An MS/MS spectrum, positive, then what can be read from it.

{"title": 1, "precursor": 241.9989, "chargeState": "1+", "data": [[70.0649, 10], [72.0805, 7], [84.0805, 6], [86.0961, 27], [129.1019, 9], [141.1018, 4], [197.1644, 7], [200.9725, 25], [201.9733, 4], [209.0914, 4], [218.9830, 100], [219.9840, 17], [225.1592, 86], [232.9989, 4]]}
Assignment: Reads as inorganic or metal-containing ion. This scan alone may not settle the call. Confidence 0.78. Observed at 331 s.

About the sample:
Organism or sample type: Archangium primigenium
Acquired on: Orbitrap Fusion
Sample: method: Orbitrap Fusion
Study: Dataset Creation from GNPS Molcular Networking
Tags: Archangium
MassIVE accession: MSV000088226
